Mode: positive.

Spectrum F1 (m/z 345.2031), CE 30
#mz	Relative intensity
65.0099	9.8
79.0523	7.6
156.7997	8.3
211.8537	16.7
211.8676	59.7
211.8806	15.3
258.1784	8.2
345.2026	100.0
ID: The ion is C19H30NaO4+. This ion alone may not settle the call. The spectrum may be mixed. RT = 1.0 min

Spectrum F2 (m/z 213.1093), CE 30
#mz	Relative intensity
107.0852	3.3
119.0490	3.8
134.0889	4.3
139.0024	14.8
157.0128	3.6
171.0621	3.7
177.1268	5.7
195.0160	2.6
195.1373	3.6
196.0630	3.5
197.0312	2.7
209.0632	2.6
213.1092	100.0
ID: Losses from the precursor: C3H6 to 171.0621. No formula scored well. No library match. RT = 1.0 min

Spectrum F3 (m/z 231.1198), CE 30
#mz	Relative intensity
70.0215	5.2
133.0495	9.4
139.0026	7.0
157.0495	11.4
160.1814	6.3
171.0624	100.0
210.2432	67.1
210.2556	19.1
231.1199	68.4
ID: Small ions: 157.0495 C7H9O4+. No formula scored well. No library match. RT = 1.0 min

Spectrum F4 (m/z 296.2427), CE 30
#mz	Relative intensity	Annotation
58.0657	11.0	C3H8N+
59.0497	100.0	C3H7O+
73.0657	10.5	C4H9O+
82.9764	9.7
87.0444	28.7	C4H7O2+
87.0807	28.0	C5H11O+
89.1196	9.3
90.9835	9.2
103.0391	20.3	C4H7O3+
116.1073	11.0	C6H14NO+
117.0913	18.8	C6H13O2+
131.0701	12.0	C6H11O3+
236.1617	36.8
ID: Best ion formula, uncertain: C14H34NO5+. Estimated probability 0.67. RT = 1.0 min

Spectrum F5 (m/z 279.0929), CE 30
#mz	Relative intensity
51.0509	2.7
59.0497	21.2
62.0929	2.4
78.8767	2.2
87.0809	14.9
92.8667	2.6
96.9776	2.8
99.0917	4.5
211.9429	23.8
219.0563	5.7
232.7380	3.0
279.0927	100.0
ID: Small ions: 99.0917 C5H11N2+, 59.0497 C3H7O+. No formula scored well. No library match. The spectrum may be mixed. RT = 1.0 min

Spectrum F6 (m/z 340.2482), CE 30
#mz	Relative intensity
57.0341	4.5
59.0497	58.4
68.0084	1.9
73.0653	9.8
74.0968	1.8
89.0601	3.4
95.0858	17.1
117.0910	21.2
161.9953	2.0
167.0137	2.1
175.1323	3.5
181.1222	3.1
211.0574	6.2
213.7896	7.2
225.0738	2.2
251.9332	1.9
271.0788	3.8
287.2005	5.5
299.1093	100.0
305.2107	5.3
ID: C19H34NO4+; most likely C19H30O4 as [M+NH4]+. No structure assigned. Some main peaks are unassigned, so the spectrum may be mixed. The spectrum may be mixed. RT = 1.0 min

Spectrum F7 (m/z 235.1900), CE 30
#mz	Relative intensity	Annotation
57.0340	4.1	C3H5O+
59.0497	71.3	C3H7O+
64.0573	2.9
75.8813	3.1
83.0859	3.3
101.0598	100.0	C5H9O2+
101.0963	4.8	C6H13O+
117.0910	4.6	C6H13O2+
134.9728	2.8
159.1166	4.3
186.0529	3.0
189.8200	3.2
213.8732	12.0
213.8874	4.8
213.9006	3.1
ID: Best ion formula, uncertain: C12H27O4+. Estimated probability 0.70. The spectrum may be mixed. RT = 1.1 min.
Candidates for C12H26O4 [M+H]+, with the chance of each: CC(O)COC(C)COC(C)COC(C)C (0.17) | CCC(O)OC(C)COC(C)COC(C)C (0.07) | 2-[2-(2-propoxypropoxy)propoxy]propan-1-ol, CCCOC(C)COC(C)COC(C)CO (0.05) | CCCOC(C)COCC(C)OCC(C)O (in silico) (0.04) | none of these (0.67)

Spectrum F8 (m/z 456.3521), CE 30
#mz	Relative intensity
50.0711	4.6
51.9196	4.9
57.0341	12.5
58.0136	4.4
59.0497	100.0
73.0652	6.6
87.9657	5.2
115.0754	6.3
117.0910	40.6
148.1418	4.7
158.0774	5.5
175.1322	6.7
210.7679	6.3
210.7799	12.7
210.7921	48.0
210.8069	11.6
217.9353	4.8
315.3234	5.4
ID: Small ions: 117.0910 C6H13O2+, 115.0754 C6H11O2+, 73.0652 C4H9O+. No formula scored well. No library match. RT = 1.1 min

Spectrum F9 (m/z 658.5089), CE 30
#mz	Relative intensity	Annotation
60.9080	2.6
65.9053	2.5
73.8828	3.4
87.0444	7.8	C4H7O2+
89.0600	100.0	C4H9O2+
133.0857	61.0	C6H13O3+
153.1675	2.8
177.1120	12.6	C8H17O4+
227.2010	3.4
300.9818	3.0
395.0330	3.3
612.0443	3.4
ID: C33H72NO11+; most likely C33H68O11 as [M+NH4]+. No structure assigned. Class: Organooxygen compounds. Estimated probability 0.77. RT = 1.1 min.
Candidates for C33H68O11 [M+NH4]+, with the chance of each: C13-Alcohol-10-ethoxylate, CCCCCCCCCCCCCOCCOCCOCCOCCOCCOCCOCCOCCOCCOCCO (0.15) | CCCCCCCCCCCC(C)OCCOCCOCCOCCOCCOCCOCCOCCOCCOCCO (0.15) | CC(C)CCCCCCCCCCOCCOCCOCCOCCOCCOCCOCCOCCOCCOCCO (0.05) | none of these (0.65)

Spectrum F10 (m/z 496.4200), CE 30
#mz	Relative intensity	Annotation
78.9989	6.3
82.8815	4.9
89.0600	100.0
106.0551	6.4
133.0857	68.5
177.1116	10.2
210.9433	61.2
244.7880	6.2
280.7493	5.5
283.1754	7.2	C12H27O7+
419.1513	7.0
491.0693	5.8
ID: Best ion formula, uncertain: C26H58NO7+. The call may need more than this one scan. Estimated probability 0.82. RT = 1.1 min.
Candidates for C26H54O7 [M+NH4]+, with the chance of each: 3,6,9,12,15,18-Hexaoxadotriacontan-1-ol, CCCCCCCCCCCCCCOCCOCCOCCOCCOCCOCCO (0.27) | none of these (0.73)

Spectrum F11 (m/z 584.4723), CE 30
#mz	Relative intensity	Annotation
81.9196	4.5
89.0600	100.0	C4H9O2+
91.8829	4.9
95.1341	3.9
133.0857	59.6	C6H13O3+
177.1120	10.3	C8H17O4+
192.0152	4.4
196.1527	4.5
210.2595	67.3
275.1838	4.0
ID: Tentatively CCCCCCCCCCCCCCOCCOCCOCCOCCOCCOCCOCCOCCO or a related isomer (C30H62O9, [M+NH4]+). Class: Organooxygen compounds. Estimated probability 0.51. RT = 1.1 min.
Candidates for C30H62O9 [M+NH4]+, with the chance of each: CCCCCCCCCCCCCCOCCOCCOCCOCCOCCOCCOCCOCCO (0.34) | none of these (0.66)

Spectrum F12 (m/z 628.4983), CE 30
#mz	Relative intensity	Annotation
87.0443	7.8	C4H7O2+
89.0600	100.0	C4H9O2+
133.0858	67.6	C6H13O3+
149.9175	4.6
160.9388	4.9
161.9172	4.9
177.1123	10.0	C8H17O4+
186.0041	4.7
224.9992	4.4
231.1608	5.0
278.2285	5.1
285.0111	5.3
312.3718	5.2
348.2079	5.0
355.0676	7.2
432.2773	5.7
579.7802	5.6
614.7363	5.5
ID: Tentatively CCCCCCCCCCCCCCOCCOCCOCCOCCOCCOCCOCCOCCOCCO or a related isomer (C32H66O10, [M+NH4]+). Class: Organooxygen compounds. Estimated probability 0.52. RT = 1.1 min.
Candidates for C32H66O10 [M+NH4]+, with the chance of each: CCCCCCCCCCCCCCOCCOCCOCCOCCOCCOCCOCCOCCOCCO (0.37) | none of these (0.63)

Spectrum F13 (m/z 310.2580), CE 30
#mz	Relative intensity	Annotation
59.0497	98.3	C3H7O+
60.0531	6.2
83.0858	3.9
87.0444	4.7	C4H7O2+
101.0598	45.1	C5H9O2+
101.0964	6.9	C6H13O+
117.0908	19.5	C6H13O2+
130.1591	4.4
140.0074	3.4
147.0128	3.0
149.0234	9.3
204.1886	3.3
229.8135	3.1
250.1770	100.0
265.7465	3.1
292.2237	4.1
ID: Best ion formula, uncertain: C15H36NO5+. This ion alone may not settle the call. Estimated probability 0.85. The spectrum may be mixed. RT = 1.1 min

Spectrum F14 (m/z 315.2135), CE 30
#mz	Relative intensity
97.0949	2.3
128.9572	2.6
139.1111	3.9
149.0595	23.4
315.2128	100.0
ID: The ion is C15H32NaO5+. This ion alone may not settle the call. The spectrum may be mixed. RT = 1.1 min

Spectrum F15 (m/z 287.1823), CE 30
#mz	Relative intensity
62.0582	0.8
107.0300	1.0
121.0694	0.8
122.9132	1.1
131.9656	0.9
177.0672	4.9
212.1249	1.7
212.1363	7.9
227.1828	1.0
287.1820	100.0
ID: The ion is C13H28NaO5+. This ion alone may not settle the call. RT = 1.1 min

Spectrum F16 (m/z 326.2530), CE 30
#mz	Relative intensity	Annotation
57.0341	8.6	C3H5O+
59.0497	100.0	C3H7O+
89.9626	3.5
117.0909	30.8	C6H13O2+
149.0233	10.7
175.1320	3.3
191.2389	3.5
196.1349	3.3
227.0786	4.4
237.2067	3.3
ID: [M+NH4]+ of C15H32O6; best candidate, uncertain: PPG (5), CC(O)COC(C)COC(C)COC(C)COC(C)CO. Class: Organooxygen compounds. Estimated probability 0.69. RT = 1.1 min.
Candidates for C15H32O6 [M+NH4]+, with the chance of each: PPG (5), CC(O)COC(C)COC(C)COC(C)COC(C)CO (0.69) | OCCCOCCCOCCCOCCCOCCCO (0.09) | CC(O)COCC(C)OC(C)COCC(C)OC(C)CO (0.03) | none of these (0.19)

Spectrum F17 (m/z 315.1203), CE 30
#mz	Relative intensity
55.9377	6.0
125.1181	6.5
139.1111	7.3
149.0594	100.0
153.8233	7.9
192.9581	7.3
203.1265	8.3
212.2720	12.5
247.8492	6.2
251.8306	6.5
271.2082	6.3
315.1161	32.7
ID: Tentative formulas, best first: C11H24O8P+ (score 0.10, explains 27%). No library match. The spectrum may be mixed. RT = 1.1 min

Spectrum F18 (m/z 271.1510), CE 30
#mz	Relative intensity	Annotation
72.0449	13.5	C3H6NO+
83.0859	2.9	C6H11+
83.0944	2.0
94.0071	2.2
95.0857	4.7
109.1011	3.0
144.9628	2.1
147.1162	2.1
171.0626	5.6
175.1476	3.4
211.0932	5.0	C7H11N6O2+ (C3H8O lost)
229.1041	3.1	C7H13N6O3+ (C3H6 lost)
245.2098	2.1
257.2595	2.3
271.1511	100.0	C10H19N6O3+ (precursor)
ID: Best ion formula, uncertain: C10H19N6O3+. The call may need more than this one scan. Estimated probability 0.78. The spectrum may be mixed. RT = 1.1 min

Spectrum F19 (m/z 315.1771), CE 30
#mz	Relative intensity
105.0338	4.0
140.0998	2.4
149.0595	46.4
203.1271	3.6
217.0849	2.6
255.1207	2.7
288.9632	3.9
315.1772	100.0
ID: Tentative formulas, best first: C14H28NaO6+ (score 0.11, explains 60%). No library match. The spectrum may be mixed. RT = 1.1 min

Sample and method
Instrument: Thermo Q Exactive HF-X Orbitrap
Run type: pooled QC
Method: reversed phase C30, polarity switching
Sample metadata: material: Blood (plasma); chromatography: Reversed phase; Thermo Accucore C30 (150 x 2.1 mm, 2.6 µm); sample source: Plasma VLDL Fraction
Study: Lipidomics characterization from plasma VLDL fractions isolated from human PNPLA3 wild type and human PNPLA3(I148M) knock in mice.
